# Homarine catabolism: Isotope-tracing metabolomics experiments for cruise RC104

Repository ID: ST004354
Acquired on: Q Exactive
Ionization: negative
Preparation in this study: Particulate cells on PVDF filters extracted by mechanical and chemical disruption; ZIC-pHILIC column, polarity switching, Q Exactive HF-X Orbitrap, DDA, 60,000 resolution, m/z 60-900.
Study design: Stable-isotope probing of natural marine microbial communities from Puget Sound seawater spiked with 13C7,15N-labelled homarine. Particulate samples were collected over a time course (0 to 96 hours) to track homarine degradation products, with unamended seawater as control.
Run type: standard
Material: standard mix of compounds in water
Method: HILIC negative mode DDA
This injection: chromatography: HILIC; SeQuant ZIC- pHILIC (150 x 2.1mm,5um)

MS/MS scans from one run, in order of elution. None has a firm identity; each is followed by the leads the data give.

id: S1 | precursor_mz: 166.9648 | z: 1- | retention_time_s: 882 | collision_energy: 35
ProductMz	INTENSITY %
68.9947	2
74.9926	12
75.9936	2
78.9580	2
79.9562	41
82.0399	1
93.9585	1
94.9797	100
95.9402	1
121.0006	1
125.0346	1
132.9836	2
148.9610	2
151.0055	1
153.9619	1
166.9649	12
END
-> Reads as inorganic or metal-containing ion.

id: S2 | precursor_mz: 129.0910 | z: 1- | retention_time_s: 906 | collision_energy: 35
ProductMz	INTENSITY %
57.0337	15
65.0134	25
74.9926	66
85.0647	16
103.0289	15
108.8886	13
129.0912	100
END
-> Small ions: 85.0647 C5H9O-, 57.0337 C3H5O-.

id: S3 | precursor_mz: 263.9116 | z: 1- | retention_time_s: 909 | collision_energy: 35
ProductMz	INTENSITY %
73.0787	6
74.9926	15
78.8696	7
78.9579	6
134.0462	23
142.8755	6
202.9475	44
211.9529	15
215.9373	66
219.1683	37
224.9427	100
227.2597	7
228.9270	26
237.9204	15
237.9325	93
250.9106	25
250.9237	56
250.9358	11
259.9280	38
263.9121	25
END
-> Reads as inorganic or metal-containing ion.

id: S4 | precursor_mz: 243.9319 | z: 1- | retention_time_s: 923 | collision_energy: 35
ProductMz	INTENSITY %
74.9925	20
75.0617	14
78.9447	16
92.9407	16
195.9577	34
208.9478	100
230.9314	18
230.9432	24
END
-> Reads as inorganic or metal-containing ion.

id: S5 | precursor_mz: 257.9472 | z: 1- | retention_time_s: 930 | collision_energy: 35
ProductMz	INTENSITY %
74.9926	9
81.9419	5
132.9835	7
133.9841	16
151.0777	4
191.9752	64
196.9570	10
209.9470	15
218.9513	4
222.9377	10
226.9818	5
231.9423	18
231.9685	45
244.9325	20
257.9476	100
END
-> Reads as inorganic or metal-containing ion.

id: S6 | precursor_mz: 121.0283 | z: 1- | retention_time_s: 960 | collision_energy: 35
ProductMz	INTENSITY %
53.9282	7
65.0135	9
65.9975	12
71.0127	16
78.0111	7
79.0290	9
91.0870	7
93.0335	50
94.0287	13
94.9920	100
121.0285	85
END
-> Neutral losses: CO to 93.0335. Small ions: 93.0335 C6H5O-, 79.0290 C4H3N2-. The spectrum may be mixed.

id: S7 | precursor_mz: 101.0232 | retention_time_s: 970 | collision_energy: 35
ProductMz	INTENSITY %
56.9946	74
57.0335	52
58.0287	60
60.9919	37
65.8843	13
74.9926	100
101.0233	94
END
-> Tentative composition C4H5O3-. The spectrum may be mixed.

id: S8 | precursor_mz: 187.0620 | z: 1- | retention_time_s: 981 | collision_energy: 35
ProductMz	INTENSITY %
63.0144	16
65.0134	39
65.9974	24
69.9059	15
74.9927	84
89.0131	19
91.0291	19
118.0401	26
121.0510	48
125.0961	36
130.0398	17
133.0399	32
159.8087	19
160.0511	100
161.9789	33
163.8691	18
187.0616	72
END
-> Small ions: 130.0398 C7H4N3-, 121.0510 C5H5N4-, 118.0401 C6H4N3-, 91.0291 C5H3N2-.

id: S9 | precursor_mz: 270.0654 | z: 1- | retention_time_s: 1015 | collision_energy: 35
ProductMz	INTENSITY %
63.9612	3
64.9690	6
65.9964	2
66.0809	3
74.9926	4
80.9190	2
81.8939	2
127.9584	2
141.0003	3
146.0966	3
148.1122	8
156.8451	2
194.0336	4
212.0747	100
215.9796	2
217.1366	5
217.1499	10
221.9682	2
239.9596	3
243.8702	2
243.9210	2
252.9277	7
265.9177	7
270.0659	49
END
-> Unknown.

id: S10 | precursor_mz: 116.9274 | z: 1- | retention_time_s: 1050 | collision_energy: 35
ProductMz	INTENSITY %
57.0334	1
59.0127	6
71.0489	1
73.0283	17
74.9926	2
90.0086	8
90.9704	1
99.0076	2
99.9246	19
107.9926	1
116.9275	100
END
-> Unknown.

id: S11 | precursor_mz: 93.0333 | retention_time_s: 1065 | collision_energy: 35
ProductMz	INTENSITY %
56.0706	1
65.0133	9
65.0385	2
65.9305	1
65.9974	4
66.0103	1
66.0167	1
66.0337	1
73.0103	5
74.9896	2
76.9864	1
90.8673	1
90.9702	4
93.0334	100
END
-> Neutral losses: CO to 65.0385. Small ions: 65.0385 C5H5-.

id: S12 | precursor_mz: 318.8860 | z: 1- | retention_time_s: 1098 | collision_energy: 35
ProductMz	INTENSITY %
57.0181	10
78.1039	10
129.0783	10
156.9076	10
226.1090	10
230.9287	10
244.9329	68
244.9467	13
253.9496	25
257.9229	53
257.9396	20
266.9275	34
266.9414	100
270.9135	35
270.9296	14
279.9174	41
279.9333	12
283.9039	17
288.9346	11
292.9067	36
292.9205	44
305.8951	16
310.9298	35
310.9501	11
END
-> Reads as inorganic or metal-containing ion.

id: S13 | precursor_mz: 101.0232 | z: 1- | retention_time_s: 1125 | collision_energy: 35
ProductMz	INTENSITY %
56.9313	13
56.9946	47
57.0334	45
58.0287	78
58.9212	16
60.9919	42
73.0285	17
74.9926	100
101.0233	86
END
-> Tentative composition C4H5O3-. The spectrum may be mixed.

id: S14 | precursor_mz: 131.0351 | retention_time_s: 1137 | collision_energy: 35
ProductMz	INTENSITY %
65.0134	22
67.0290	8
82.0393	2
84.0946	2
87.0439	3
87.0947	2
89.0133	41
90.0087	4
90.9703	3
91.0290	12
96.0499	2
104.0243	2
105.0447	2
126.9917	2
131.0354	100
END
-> The ion at 65.0134 would be the monomer if this is a proton-bound dimer. Small ions: 87.0439 C4H7O2-, 67.0290 C3H3N2-.

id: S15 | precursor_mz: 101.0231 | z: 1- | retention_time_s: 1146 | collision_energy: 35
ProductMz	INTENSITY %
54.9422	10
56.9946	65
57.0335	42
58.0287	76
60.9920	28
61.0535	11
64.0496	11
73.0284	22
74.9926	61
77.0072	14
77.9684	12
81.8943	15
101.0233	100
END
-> Tentative composition C4H5O3-. The spectrum may be mixed.

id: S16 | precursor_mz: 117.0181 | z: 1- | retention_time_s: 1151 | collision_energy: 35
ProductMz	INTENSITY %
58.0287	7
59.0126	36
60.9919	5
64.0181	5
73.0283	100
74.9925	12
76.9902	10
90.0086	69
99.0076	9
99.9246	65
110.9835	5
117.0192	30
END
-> Ion C4H5O4-, likely [M-H]- of C4H6O4; structure open. The spectrum may be mixed.

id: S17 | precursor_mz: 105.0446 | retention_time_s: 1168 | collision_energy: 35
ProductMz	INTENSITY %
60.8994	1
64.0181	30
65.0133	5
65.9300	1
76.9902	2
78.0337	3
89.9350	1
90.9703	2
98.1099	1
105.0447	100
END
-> Small ions: 78.0337 C5H4N-, 64.0181 C4H2N-.

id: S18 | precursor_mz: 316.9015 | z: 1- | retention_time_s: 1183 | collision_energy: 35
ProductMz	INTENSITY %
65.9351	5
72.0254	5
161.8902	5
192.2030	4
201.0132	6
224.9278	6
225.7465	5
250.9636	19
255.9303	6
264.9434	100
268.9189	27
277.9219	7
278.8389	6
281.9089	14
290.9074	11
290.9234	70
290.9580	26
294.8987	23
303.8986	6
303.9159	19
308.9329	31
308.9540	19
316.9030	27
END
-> Reads as inorganic or metal-containing ion.

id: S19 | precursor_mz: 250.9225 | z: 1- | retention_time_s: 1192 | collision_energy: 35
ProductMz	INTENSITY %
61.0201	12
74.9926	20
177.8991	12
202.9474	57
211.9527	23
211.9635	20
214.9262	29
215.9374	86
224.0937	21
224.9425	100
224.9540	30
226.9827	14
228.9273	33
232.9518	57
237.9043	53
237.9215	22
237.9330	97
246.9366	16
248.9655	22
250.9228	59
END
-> Reads as inorganic or metal-containing ion.
